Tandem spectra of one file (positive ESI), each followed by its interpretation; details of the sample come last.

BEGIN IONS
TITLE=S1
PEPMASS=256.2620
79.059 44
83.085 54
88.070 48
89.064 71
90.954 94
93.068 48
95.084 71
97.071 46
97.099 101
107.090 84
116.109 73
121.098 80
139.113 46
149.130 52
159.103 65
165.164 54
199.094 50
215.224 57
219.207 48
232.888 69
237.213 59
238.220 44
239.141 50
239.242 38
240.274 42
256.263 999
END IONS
Tentative composition C16H34NO+. A better scan would help confirm this. RT 7.1 min.

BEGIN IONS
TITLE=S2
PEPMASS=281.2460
81.069 33 C6H9+
83.090 16
85.029 350 C4H5O2+ (C14H28 lost)
86.031 15
95.087 45
97.102 49 C7H13+ (C11H20O2 lost)
98.104 10
99.046 12
101.058 19
107.083 11
109.100 18
111.117 18 C8H15+ (C10H18O2 lost)
113.060 24 C6H9O2+ (C12H24 lost)
121.102 62 C9H13+ (C9H20O2 lost)
123.117 23 C9H15+ (C9H18O2 lost)
125.096 13
133.100 15 C10H13+ (C8H20O2 lost)
135.118 20
163.148 15 C12H19+ (C6H14O2 lost)
169.159 13
191.176 12
197.152 11
205.196 59
207.210 10
223.204 29 C15H27O+ (C3H6O lost)
225.220 25 C15H29O+ (C3H4O lost)
237.218 19
239.235 17 C16H31O+ (C2H2O lost)
245.225 11
247.241 31
257.246 10
263.206 9
263.237 26 C18H31O+ (H2O lost)
265.225 11
265.256 31
281.248 999 precursor
END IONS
C18H33O2+; most likely C18H32O2 as [M+H]+. No structure assigned. RT 7.2 min.
Possible structures for C18H32O2 [M+H]+ (probability): CCCCCCCCCCCCC1CC(=O)C=C(C)O1 (in silico): 0.14; 5,5-dihexylcyclohexane-1,3-dione, CCCCCCC1(CCCCCC)CC(=O)CC(=O)C1: 0.04; something else: 0.82

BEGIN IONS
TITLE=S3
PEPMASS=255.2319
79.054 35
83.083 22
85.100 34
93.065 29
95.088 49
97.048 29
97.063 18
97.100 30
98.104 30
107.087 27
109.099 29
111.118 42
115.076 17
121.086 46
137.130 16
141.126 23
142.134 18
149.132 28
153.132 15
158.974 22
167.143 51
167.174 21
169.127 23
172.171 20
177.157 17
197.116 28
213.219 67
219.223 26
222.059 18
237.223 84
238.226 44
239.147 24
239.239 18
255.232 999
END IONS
Tentative composition C16H31O2+. A better scan would help confirm this. RT 7.2 min.

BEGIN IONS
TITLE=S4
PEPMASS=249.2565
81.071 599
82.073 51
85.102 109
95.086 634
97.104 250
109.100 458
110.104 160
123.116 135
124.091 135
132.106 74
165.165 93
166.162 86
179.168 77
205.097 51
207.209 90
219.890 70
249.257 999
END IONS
Tentative composition C18H33+. RT 7.1 min.

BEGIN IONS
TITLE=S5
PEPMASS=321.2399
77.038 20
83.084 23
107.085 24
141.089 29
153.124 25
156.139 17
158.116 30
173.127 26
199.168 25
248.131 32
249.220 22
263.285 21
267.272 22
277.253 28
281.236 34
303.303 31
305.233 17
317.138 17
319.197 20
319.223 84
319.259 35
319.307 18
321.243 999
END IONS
Fragments with one fitting formula: 156.139 C9H18NO+, 107.085 C8H11+, 83.084 C6H11+, 77.038 C6H5+. Formula: undetermined. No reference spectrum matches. RT 7.1 min.

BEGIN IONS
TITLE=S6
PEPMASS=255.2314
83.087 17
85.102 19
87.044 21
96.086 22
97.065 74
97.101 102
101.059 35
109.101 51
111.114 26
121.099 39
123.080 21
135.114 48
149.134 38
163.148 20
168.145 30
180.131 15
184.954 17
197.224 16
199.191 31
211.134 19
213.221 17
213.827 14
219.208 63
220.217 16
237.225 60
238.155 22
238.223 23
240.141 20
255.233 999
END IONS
C16H31O2+; most likely C16H30O2 as [M+H]+. No structure assigned. RT 7.2 min.

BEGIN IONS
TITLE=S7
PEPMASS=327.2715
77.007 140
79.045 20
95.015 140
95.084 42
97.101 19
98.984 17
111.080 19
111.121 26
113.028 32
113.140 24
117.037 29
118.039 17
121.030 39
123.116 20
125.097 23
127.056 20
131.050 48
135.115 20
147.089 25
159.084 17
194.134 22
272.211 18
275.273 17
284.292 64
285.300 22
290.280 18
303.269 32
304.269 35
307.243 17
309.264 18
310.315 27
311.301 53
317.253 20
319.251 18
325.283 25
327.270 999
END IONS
Fragments with one fitting formula: 123.116 C9H15+, 97.101 C7H13+. Formula: undetermined. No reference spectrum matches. RT 7.0 min.

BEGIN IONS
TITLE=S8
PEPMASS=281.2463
81.071 30
83.051 29
85.029 348 C4H5O2+ (C14H28 lost)
85.101 14
86.031 25
93.069 40 C7H9+ (C11H24O2 lost)
95.085 42 C7H11+ (C11H22O2 lost)
97.101 18 C7H13+ (C11H20O2 lost)
107.086 24 C8H11+ (C10H22O2 lost)
109.104 35
111.105 13
111.119 18
121.100 40
123.090 16
123.117 42 C9H15+ (C9H18O2 lost)
125.135 24
127.075 14
135.117 71 C10H15+ (C8H18O2 lost)
137.133 28 C10H17+ (C8H16O2 lost)
139.145 21
149.136 31
150.091 14
151.118 14
151.147 24 C11H19+ (C7H14O2 lost)
155.109 16
165.175 15
205.195 77 C15H25+ (C3H8O2 lost)
224.210 20
225.219 15
242.285 24
245.231 14
247.241 39
263.237 27 C18H31O+ (H2O lost)
264.240 16
265.250 28
281.247 999 precursor
END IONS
C18H33O2+; most likely C18H32O2 as [M+H]+. No structure assigned. RT 7.1 min.
Possible structures for C18H32O2 [M+H]+ (probability): CCCCCCCCCCCCC1CC(=O)C=C(C)O1 (in silico): 0.14; 5,5-dihexylcyclohexane-1,3-dione, CCCCCCC1(CCCCCC)CC(=O)CC(=O)C1: 0.04; something else: 0.82

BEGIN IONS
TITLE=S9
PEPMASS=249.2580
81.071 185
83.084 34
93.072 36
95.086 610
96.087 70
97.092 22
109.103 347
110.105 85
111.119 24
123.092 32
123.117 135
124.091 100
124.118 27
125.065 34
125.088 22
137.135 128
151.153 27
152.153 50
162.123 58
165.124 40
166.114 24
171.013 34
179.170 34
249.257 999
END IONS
Ion formula C18H33+; adduct and structure open. This ion alone may not settle the call. RT 7.1 min.

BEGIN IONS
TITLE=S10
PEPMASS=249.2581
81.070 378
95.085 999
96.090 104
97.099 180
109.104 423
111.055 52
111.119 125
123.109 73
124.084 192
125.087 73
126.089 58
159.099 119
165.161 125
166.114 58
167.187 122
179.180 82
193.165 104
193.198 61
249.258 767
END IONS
Ion formula C18H33+; adduct and structure open. RT 7.1 min.

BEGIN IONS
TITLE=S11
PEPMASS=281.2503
81.069 51 C6H9+
83.087 36
85.028 355 C4H5O2+ (C14H28 lost)
85.067 12
86.032 16
93.070 11
95.084 34
97.064 24 C6H9O+ (C12H24O lost)
97.103 36
107.086 10
109.101 33 C8H13+ (C10H20O2 lost)
111.118 24
113.058 23
113.100 11
121.101 15 C9H13+ (C9H20O2 lost)
123.116 29 C9H15+ (C9H18O2 lost)
125.134 17
127.078 10
127.115 11
135.116 62 C10H15+ (C8H18O2 lost)
137.132 12
149.132 25 C11H17+ (C7H16O2 lost)
163.149 10
179.176 13
205.195 67 C15H25+ (C3H8O2 lost)
207.209 15 C15H27+ (C3H6O2 lost)
223.205 31 C15H27O+ (C3H6O lost)
225.217 11
237.224 19
239.208 12
239.240 12
247.243 33
263.238 28 C18H31O+ (H2O lost)
264.239 11
265.252 49
281.247 999 precursor
END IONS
Tentative composition C18H33O2+. RT 7.2 min.

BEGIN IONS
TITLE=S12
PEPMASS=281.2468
79.056 23
81.070 30 C6H9+
83.086 85 C6H11+ (C12H22O2 lost)
85.029 516 C4H5O2+ (C14H28 lost)
86.032 30
93.069 18
95.085 106 C7H11+ (C11H22O2 lost)
97.064 29 C6H9O+ (C12H24O lost)
97.102 71
107.085 72 C8H11+ (C10H22O2 lost)
109.103 48
111.117 63 C8H15+ (C10H18O2 lost)
113.059 22 C6H9O2+ (C12H24 lost)
119.086 26 C9H11+ (C9H22O2 lost)
121.102 69 C9H13+ (C9H20O2 lost)
135.112 34
141.096 17
141.123 26
147.118 26
148.119 21
149.135 26
151.153 19
153.124 17
163.147 32
205.196 94
206.204 19
219.219 37
223.209 33
224.214 21
237.217 36
239.233 30
241.250 42
247.237 27
263.244 32
265.252 29
281.247 999 precursor
END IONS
C18H33O2+; most likely C18H32O2 as [M+H]+. No structure assigned. RT 7.1 min.
Possible structures for C18H32O2 [M+H]+ (probability): CCCCCCCCCCCCC1CC(=O)C=C(C)O1 (in silico): 0.14; 5,5-dihexylcyclohexane-1,3-dione, CCCCCCC1(CCCCCC)CC(=O)CC(=O)C1: 0.04; something else: 0.82

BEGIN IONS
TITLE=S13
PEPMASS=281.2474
79.055 24 C6H7+
81.071 84 C6H9+
83.050 27 C5H7O+ (C13H26O lost)
83.086 34 C6H11+ (C12H22O2 lost)
85.029 493 C4H5O2+ (C14H28 lost)
93.072 61
95.083 22
97.065 49 C6H9O+ (C12H24O lost)
97.102 106 C7H13+ (C11H20O2 lost)
101.061 27 C5H9O2+ (C13H24 lost)
107.089 16
109.100 94
111.080 29 C7H11O+ (C11H22O lost)
113.060 71 C6H9O2+ (C12H24 lost)
121.099 59
123.117 50 C9H15+ (C9H18O2 lost)
125.094 33
135.118 41
139.112 22 C9H15O+ (C9H18O lost)
147.929 17
148.127 17
149.131 27
155.106 19
163.145 22
199.202 16
205.196 55 C15H25+ (C3H8O2 lost)
206.199 28
219.199 29
223.205 56 C15H27O+ (C3H6O lost)
237.221 24 C16H29O+ (C2H4O lost)
245.231 26
247.239 21
263.239 30
265.258 69
279.229 24
281.248 999 precursor
END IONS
C18H33O2+; most likely C18H32O2 as [M+H]+. No structure assigned. RT 7.0 min.
Possible structures for C18H32O2 [M+H]+ (probability): CCCCCCCCCCCCC1CC(=O)C=C(C)O1 (in silico): 0.14; 5,5-dihexylcyclohexane-1,3-dione, CCCCCCC1(CCCCCC)CC(=O)CC(=O)C1: 0.04; something else: 0.82

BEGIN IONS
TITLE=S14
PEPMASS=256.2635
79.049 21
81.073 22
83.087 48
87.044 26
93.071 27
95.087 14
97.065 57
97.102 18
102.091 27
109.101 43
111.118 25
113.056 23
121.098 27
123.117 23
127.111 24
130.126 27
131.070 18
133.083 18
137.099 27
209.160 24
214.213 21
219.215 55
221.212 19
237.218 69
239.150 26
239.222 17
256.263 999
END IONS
C16H34NO+; most likely C16H33NO as [M+H]+. No structure assigned. RT 7.1 min.

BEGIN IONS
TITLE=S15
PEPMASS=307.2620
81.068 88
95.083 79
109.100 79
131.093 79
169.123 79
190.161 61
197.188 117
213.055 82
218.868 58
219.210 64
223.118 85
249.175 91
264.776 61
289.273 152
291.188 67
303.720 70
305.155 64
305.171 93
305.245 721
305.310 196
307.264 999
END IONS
Tentative composition C20H35O2+. A better scan would help confirm this. RT 7.1 min.

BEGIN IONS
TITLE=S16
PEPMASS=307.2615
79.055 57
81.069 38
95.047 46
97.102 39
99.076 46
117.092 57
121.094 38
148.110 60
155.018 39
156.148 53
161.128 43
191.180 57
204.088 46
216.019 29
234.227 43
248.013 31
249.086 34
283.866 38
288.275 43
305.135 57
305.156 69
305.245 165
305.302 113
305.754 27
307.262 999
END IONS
Tentative composition C20H35O2+. A better scan would help confirm this. RT 7.1 min.

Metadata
MS platform: maXis
Study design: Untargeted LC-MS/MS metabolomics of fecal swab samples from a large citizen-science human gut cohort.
Run type: blank
Project: AmericanGut3K dataset
Keywords: Fecal
Accession: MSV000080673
